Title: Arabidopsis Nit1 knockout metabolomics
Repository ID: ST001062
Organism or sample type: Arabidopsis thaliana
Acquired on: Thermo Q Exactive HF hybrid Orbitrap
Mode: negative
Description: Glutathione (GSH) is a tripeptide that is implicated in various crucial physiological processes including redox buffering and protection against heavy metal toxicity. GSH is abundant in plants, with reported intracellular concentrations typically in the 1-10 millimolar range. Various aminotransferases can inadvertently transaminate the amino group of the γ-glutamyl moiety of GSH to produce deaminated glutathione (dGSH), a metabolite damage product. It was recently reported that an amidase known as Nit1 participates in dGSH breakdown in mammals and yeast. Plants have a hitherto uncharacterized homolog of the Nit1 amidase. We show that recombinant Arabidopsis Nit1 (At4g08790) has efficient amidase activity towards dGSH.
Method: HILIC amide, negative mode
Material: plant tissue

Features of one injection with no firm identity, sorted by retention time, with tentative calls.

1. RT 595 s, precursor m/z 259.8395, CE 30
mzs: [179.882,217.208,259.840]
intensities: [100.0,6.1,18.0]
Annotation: Likely inorganic or metal-containing ion.

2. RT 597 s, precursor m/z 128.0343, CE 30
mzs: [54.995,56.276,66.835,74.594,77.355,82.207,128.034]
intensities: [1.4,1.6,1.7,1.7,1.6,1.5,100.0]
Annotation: Tentative composition C5H6NO3-. This scan alone may not settle the call.

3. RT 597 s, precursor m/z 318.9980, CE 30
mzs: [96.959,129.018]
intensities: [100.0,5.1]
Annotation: Ion C7H11O12S-, likely [M-H]- of C7H12O12S; structure open. Likely class: Organooxygen compounds.
Chance of each structure for C7H12O12S [M-H]-: O=C(O)C(O)C(O)C(O)C(OS(=O)(=O)O)C(O)C(=O)O (in silico), p=9%; O=C(O)C(O)C(O)C(OS(=O)(=O)O)C(O)C(O)C(=O)O (in silico), p=6%; none of these, p=85%
Assigned peaks: m/z 129.018 C5H5O4- (loss of C2H6O8S); m/z 96.959 HO4S-

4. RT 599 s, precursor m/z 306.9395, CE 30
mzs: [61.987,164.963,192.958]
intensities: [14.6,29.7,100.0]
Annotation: Likely inorganic or metal-containing ion.

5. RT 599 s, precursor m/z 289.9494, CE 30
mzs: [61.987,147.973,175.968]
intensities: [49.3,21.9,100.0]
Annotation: Likely inorganic or metal-containing ion.

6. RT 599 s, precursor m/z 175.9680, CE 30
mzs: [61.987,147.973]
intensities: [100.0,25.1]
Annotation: Likely inorganic or metal-containing ion.

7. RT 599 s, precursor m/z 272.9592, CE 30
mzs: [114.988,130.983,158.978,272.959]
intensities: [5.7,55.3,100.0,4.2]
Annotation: Likely inorganic or metal-containing ion.

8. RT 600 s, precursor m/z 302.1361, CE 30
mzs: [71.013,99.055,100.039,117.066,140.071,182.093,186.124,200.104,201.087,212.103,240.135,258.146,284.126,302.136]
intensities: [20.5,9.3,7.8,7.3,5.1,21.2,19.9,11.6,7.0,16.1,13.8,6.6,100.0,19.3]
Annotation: Tentatively Nicotianamine, NC(CCNC(CCN1CCC1C(=O)O)C(=O)O)C(=O)O (C12H21N3O6, [M-H]-). Likely class: Carboxylic acids and derivatives.
Chance of each structure for C12H21N3O6 [M-H]-: Nicotianamine, NC(CCNC(CCN1CCC1C(=O)O)C(=O)O)C(=O)O, p=54%; none of these, p=46%
Assigned peaks: m/z 302.136 C12H20N3O6- precursor; m/z 284.126 C12H18N3O5- (loss of H2O); m/z 258.146 C11H20N3O4- (loss of CO2); m/z 240.135 C11H18N3O3- (loss of CH2O3); m/z 212.103 C9H14N3O3- (loss of C3H6O3); m/z 201.087 C8H13N2O4- (loss of C4H7NO2); m/z 200.104 C8H14N3O3- (loss of C4H6O3); m/z 182.093 C8H12N3O2- (loss of C4H8O4); m/z 140.071 C7H10NO2- (loss of C5H10N2O4); m/z 117.066 C4H9N2O2- (loss of C8H11NO4); m/z 100.039 C4H6NO2-; m/z 99.055 C4H7N2O-; m/z 71.013 C3H3O2-

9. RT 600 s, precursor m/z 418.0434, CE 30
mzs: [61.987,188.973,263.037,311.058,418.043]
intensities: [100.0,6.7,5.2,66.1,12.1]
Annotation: Ranked ion formulas (unconfirmed): C15H16NO11S- (score 0.35, explains 89%); C10H18N3O11P2- (score 0.12, explains 89%); C17H13N3O8P- (score 0.10, explains 89%).

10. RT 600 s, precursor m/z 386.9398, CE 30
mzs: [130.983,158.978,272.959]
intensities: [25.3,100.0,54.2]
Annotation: Likely inorganic or metal-containing ion.

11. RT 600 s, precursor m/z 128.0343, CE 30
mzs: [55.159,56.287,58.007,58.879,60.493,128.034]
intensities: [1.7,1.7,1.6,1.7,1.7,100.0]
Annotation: Tentative composition C5H6NO3-. This scan alone may not settle the call.

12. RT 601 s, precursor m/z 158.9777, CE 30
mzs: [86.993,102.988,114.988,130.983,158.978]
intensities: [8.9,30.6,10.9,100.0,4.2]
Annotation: Likely magnesium adduct ion: MgC3H3O6-.

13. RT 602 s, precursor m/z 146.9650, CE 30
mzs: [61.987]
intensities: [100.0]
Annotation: Likely inorganic or metal-containing ion. This scan alone may not settle the call.

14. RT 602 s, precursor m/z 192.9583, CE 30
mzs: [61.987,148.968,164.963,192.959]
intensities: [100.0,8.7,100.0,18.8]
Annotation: Likely inorganic or metal-containing ion. This scan alone may not settle the call.

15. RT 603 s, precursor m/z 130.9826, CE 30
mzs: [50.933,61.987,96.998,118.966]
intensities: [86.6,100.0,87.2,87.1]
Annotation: Likely inorganic or metal-containing ion.

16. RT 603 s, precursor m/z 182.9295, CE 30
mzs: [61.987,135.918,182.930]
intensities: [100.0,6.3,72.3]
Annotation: Likely inorganic or metal-containing ion. This scan alone may not settle the call.

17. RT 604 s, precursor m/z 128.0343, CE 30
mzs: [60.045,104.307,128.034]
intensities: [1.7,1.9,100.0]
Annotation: Tentative composition C5H6NO3-. This scan alone may not settle the call.

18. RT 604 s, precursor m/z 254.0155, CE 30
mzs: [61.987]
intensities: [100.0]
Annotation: Likely inorganic or metal-containing ion.

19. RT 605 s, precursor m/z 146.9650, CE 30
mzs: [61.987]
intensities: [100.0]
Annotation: Likely inorganic or metal-containing ion. This scan alone may not settle the call.

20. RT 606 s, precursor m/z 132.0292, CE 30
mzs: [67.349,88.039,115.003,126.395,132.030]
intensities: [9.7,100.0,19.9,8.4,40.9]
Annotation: [M-H]- of C4H7NO4: Aspartic acid, NC(CC(=O)O)C(=O)O. Likely class: Carboxylic acids and derivatives.
Chance of each structure for C4H7NO4 [M-H]-: Aspartic acid, NC(CC(=O)O)C(=O)O, p=96%; none of these, p=4%
Assigned peaks: m/z 132.030 C4H6NO4- precursor; m/z 115.003 C4H3O4- (loss of NH3); m/z 88.039 C3H6NO2- (loss of CO2)

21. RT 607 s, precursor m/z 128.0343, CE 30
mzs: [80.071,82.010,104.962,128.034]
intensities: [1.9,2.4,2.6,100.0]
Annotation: Tentative composition C5H6NO3-. This scan alone may not settle the call.

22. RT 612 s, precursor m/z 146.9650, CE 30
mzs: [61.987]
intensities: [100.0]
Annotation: Likely inorganic or metal-containing ion. This scan alone may not settle the call.

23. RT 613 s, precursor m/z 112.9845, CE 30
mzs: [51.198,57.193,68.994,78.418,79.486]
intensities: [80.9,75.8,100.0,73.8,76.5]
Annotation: Composition C2F3O2-; not identified further. This scan alone may not settle the call. Some main peaks are unassigned, so the spectrum may be mixed.

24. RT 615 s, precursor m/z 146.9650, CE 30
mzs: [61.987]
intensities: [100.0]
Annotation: Likely inorganic or metal-containing ion. This scan alone may not settle the call.

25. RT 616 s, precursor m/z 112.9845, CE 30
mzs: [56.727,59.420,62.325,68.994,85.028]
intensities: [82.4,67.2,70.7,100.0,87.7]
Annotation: Composition C2F3O2-; not identified further. This scan alone may not settle the call. Some main peaks are unassigned, so the spectrum may be mixed.
